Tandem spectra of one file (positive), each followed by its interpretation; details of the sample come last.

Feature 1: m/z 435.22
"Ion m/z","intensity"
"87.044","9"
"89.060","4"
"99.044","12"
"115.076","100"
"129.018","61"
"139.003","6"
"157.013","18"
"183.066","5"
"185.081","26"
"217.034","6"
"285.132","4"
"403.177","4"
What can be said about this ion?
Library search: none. Formula: undetermined. Low-mass fragments fit 157.013 C6H5O5+, 129.018 C5H5O4+, 115.076 C6H11O2+, 99.044 C5H7O2+, 87.044 C4H7O2+. RT 463 s.

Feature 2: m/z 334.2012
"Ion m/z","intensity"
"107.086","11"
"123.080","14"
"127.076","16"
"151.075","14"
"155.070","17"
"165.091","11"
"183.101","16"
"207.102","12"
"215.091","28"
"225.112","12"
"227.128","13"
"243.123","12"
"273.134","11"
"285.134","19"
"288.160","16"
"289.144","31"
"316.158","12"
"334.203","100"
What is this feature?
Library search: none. Formula: undetermined. Low-mass fragments fit 165.091 C10H13O2+, 155.070 C8H11O3+, 127.076 C7H11O2+, 123.080 C8H11O+, 107.086 C8H11+. RT 467 s.

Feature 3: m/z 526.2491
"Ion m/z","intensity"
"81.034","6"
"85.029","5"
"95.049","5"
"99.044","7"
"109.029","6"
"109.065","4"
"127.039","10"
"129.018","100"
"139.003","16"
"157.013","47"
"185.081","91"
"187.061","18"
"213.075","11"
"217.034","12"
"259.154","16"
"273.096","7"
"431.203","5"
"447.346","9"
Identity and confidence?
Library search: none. Formula: undetermined. Low-mass fragments fit 157.013 C6H5O5+, 129.018 C5H5O4+, 127.039 C6H7O3+, 109.029 C6H5O2+, 99.044 C5H7O2+, 85.029 C4H5O2+, 81.034 C5H5O+. RT 476 s.

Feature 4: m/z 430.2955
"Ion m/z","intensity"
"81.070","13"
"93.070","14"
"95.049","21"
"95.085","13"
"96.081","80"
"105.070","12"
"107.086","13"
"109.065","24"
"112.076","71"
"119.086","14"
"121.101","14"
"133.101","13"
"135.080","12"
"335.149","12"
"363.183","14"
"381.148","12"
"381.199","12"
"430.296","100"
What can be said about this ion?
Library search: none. Formula: undetermined. Low-mass fragments fit 135.080 C9H11O+, 133.101 C10H13+, 121.101 C9H13+, 119.086 C9H11+, 112.076 C6H10NO+, 109.065 C7H9O+, 107.086 C8H11+, 105.070 C8H9+, 96.081 C6H10N+, 95.085 C7H11+, 95.049 C6H7O+, 93.070 C7H9+, 81.070 C6H9+. RT 490 s.

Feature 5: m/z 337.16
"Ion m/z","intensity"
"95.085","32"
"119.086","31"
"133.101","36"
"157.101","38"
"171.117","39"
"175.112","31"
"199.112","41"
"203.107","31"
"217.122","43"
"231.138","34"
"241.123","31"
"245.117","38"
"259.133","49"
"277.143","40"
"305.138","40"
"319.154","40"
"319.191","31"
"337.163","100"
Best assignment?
Likely calcium adduct ion: CaC13H31NO4S+. (p = 0.62). RT 492 s.

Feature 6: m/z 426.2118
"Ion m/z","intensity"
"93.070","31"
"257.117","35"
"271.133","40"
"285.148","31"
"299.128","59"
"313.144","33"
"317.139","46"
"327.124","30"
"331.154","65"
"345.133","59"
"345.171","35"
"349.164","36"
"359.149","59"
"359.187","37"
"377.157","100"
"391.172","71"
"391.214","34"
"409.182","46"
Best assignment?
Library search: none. Formula: undetermined. Low-mass fragments fit 93.070 C7H9+. RT 495 s.

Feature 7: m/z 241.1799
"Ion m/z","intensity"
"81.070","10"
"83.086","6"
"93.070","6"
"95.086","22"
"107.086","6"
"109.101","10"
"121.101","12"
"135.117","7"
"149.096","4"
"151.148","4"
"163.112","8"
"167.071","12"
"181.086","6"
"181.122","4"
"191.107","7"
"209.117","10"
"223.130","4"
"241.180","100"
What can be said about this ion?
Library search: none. Formula: undetermined. Low-mass fragments fit 151.148 C11H19+, 135.117 C10H15+, 121.101 C9H13+, 109.101 C8H13+, 107.086 C8H11+, 95.086 C7H11+, 93.070 C7H9+, 83.086 C6H11+, 81.070 C6H9+. RT 498 s.

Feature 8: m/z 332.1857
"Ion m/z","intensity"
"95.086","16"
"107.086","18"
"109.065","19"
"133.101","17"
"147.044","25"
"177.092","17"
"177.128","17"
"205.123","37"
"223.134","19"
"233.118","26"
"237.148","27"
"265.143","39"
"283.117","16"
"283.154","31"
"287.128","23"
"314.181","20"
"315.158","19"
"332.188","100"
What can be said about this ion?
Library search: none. Formula: undetermined. Low-mass fragments fit 133.101 C10H13+, 109.065 C7H9O+, 107.086 C8H11+, 95.086 C7H11+. RT 501 s.

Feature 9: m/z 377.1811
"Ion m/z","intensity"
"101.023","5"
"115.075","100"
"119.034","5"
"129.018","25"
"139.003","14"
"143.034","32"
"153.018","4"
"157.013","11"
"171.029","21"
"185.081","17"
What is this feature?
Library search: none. Formula: undetermined. Low-mass fragments fit 171.029 C7H7O5+, 157.013 C6H5O5+, 143.034 C6H7O4+, 129.018 C5H5O4+, 119.034 C4H7O4+, 115.075 C6H11O2+, 101.023 C4H5O3+. RT 505 s.

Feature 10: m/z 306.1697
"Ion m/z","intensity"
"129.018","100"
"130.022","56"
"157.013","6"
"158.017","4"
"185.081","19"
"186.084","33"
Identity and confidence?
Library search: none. Formula: undetermined. Low-mass fragments fit 129.018 C5H5O4+. RT 511 s.

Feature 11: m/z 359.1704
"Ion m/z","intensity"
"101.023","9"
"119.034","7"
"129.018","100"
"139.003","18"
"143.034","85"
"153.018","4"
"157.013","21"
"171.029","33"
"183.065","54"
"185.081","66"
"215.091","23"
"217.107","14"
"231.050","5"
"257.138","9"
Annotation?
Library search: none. Formula: undetermined. Low-mass fragments fit 171.029 C7H7O5+, 157.013 C6H5O5+, 143.034 C6H7O4+, 129.018 C5H5O4+, 119.034 C4H7O4+, 101.023 C4H5O3+. RT 512 s.

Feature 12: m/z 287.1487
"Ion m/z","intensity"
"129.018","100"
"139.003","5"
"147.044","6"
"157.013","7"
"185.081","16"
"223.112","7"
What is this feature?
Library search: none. Formula: undetermined. Low-mass fragments fit 157.013 C6H5O5+, 129.018 C5H5O4+. RT 514 s.

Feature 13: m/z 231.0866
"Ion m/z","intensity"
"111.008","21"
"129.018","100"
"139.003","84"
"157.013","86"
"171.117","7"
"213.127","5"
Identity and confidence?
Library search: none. Formula: undetermined. Low-mass fragments fit 157.013 C6H5O5+, 129.018 C5H5O4+, 111.008 C5H3O3+. RT 515 s.

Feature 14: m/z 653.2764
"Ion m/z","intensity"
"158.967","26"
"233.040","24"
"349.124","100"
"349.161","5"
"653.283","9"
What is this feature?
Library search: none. Formula: undetermined. RT 515 s.

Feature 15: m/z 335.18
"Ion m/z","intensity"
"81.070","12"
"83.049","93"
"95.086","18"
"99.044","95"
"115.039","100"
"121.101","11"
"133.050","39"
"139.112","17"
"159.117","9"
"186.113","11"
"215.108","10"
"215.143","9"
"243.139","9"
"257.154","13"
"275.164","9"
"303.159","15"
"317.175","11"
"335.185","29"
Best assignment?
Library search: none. Formula: undetermined. Low-mass fragments fit 159.117 C12H15+, 139.112 C9H15O+, 133.050 C5H9O4+, 121.101 C9H13+, 115.039 C5H7O3+, 99.044 C5H7O2+, 95.086 C7H11+, 83.049 C5H7O+, 81.070 C6H9+. RT 524 s.

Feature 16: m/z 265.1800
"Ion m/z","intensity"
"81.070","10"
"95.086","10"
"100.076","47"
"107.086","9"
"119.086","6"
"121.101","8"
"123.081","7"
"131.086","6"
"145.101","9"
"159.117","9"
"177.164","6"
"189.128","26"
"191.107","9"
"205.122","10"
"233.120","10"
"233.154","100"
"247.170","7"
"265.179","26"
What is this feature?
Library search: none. Formula: undetermined. Low-mass fragments fit 159.117 C12H15+, 145.101 C11H13+, 131.086 C10H11+, 123.081 C8H11O+, 121.101 C9H13+, 119.086 C9H11+, 107.086 C8H11+, 100.076 C5H10NO+, 95.086 C7H11+, 81.070 C6H9+. RT 524 s.

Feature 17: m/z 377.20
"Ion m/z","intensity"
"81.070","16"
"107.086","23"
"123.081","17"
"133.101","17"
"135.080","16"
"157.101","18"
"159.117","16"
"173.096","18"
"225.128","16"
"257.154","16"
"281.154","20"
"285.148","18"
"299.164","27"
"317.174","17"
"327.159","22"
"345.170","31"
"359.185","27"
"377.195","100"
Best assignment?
Likely calcium adduct ion: CaC17H36NO3Cl+. (p = 0.51). RT 530 s.

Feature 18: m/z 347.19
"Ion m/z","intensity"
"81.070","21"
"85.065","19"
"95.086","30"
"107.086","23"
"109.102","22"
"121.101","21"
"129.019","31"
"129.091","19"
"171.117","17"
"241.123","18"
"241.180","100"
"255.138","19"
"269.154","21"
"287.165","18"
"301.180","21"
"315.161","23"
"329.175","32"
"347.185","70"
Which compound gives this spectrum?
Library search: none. Formula: undetermined. Low-mass fragments fit 171.117 C13H15+, 129.091 C7H13O2+, 129.019 C5H5O4+, 121.101 C9H13+, 109.102 C8H13+, 107.086 C8H11+, 95.086 C7H11+, 85.065 C5H9O+, 81.070 C6H9+. RT 531 s.

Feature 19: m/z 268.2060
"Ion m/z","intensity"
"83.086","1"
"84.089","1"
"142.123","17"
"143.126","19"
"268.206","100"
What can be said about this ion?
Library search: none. Formula: undetermined. Low-mass fragments fit 83.086 C6H11+. RT 534 s.

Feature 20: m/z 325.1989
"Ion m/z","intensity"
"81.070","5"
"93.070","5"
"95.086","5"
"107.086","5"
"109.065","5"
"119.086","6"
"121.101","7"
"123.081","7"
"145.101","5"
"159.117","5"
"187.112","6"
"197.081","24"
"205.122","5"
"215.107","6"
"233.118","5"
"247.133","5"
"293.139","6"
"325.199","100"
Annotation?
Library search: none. Formula: undetermined. Low-mass fragments fit 159.117 C12H15+, 145.101 C11H13+, 123.081 C8H11O+, 121.101 C9H13+, 119.086 C9H11+, 109.065 C7H9O+, 107.086 C8H11+, 95.086 C7H11+, 93.070 C7H9+, 81.070 C6H9+. RT 537 s.

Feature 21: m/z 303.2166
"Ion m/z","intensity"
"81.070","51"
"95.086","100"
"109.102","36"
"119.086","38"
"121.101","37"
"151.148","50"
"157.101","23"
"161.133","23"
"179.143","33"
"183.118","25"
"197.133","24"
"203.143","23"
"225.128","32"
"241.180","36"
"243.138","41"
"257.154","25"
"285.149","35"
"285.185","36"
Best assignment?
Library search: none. Formula: undetermined. Low-mass fragments fit 161.133 C12H17+, 151.148 C11H19+, 109.102 C8H13+, 95.086 C7H11+, 81.070 C6H9+. RT 538 s.

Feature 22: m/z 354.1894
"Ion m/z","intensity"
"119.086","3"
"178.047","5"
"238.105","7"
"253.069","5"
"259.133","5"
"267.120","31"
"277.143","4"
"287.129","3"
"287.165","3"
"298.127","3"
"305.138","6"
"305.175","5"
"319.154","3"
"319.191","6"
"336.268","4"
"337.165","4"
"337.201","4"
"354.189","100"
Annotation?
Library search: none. Formula: undetermined. Low-mass fragments fit 119.086 C9H11+. RT 541 s.

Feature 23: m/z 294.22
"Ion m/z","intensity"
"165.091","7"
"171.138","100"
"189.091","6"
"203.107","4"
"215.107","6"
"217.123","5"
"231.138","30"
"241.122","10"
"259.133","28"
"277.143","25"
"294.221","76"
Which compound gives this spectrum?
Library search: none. Formula: undetermined. RT 543 s.

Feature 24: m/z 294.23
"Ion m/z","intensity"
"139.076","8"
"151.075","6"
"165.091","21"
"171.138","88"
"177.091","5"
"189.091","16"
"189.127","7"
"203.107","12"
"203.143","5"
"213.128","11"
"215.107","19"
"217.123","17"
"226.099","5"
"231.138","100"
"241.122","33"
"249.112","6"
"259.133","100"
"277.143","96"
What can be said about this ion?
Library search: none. Formula: undetermined. RT 543 s.

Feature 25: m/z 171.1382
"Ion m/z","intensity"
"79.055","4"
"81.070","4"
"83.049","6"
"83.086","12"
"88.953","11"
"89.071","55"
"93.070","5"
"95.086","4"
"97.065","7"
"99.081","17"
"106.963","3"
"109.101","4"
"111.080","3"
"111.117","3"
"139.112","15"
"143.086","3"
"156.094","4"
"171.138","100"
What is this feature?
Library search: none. Formula: undetermined. Low-mass fragments fit 139.112 C9H15O+, 111.080 C7H11O+, 109.101 C8H13+, 99.081 C6H11O+, 97.065 C6H9O+, 95.086 C7H11+, 83.086 C6H11+, 83.049 C5H7O+, 81.070 C6H9+. RT 547 s.

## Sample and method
Source given for the study: environmental samples
Instrument: Q Exactive
This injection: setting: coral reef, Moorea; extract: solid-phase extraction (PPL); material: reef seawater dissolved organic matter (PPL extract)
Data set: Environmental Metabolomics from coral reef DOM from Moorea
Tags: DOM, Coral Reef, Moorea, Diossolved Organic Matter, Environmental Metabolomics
